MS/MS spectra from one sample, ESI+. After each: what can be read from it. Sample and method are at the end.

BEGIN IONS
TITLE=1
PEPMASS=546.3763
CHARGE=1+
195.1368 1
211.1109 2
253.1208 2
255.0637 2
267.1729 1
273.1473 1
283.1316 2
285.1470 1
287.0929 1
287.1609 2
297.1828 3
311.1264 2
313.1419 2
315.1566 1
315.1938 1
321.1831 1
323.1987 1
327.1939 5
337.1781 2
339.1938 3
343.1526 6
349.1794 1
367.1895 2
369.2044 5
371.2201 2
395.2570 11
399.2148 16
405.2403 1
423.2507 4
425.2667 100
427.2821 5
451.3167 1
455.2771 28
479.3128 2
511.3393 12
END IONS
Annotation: Ion formula probably C32H52NO6+. Another ion of the same compound would help confirm this. Much of the strong signal is not assigned to this ion. RT = 11.1 min

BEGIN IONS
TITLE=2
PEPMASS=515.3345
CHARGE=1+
87.0801 39 C5H11O+
109.1002 3
119.0846 2
124.8324 2
135.1159 2
139.0750 3
149.9645 2
155.1042 2
157.0852 20 C8H13O3+
172.1324 7
203.0695 2
228.1940 3
241.1217 3
251.1966 2
259.1304 12
259.1682 16 C17H23O2+
297.1849 7
299.1256 4
310.2579 2
313.1774 9 C20H25O3+
315.1940 100 C20H27O3+
339.1965 6
339.2321 6
355.1871 3
357.2025 4
357.2427 4
367.1886 3
385.1998 3
399.2521 31 C25H35O4+
411.2511 9 C26H35O4+
431.2264 2
515.3391 3 C31H47O6+ precursor
END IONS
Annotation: Ion formula probably C31H47O6+. RT = 10.9 min.
Structure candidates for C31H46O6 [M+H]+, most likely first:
- COc1oc(CC=C(C)CC=CC(C)=CC(C)OC(=O)OC2CC(C)CCC2C(C)C)c(C)c(=O)c1C (14%)
- CC(C)C1=CC2CC3(C=O)C4CCC(C)C4CC2(COC2CC4C(C(C)C)COC4C(C)O2)C13C(=O)O (4%)
- not listed (82%)

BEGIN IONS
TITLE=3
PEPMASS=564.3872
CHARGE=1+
95.0851 3
111.0800 18 C7H11O+
120.9950 9
141.0903 5 C8H13O2+
197.1528 45 C12H21O2+
203.0696 5 C12H11O3+
210.1844 100 C13H24NO+
221.1162 6 C13H17O3+
227.2112 8
237.1260 4 C17H17O+
259.1315 29 C16H19O3+
265.1216 3
273.1111 29 C16H17O4+
277.1784 5 C17H25O3+
283.1303 5
287.1629 5 C18H23O3+
297.1493 4
301.1789 5 C19H25O3+
315.1572 30
315.1942 80 C20H27O3+
329.1732 19
333.1682 9 C19H25O5+
339.1935 6
343.1895 10
353.2090 5
371.1827 3
371.2213 29
389.2317 7 C23H33O5+
399.2142 7
417.2249 12
427.2441 6
455.2785 10
473.2883 17
511.3392 9 C32H47O5+
519.4822 9
529.3501 36 C32H49O6+
END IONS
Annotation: Ion formula probably C32H54NO7+. RT = 10.9 min

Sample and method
Mass spectrometer: Q Exactive
Study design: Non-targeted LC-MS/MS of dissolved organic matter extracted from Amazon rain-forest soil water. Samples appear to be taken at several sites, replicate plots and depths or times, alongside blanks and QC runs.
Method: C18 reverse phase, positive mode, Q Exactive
Run type: blank
Project: Soil DOM
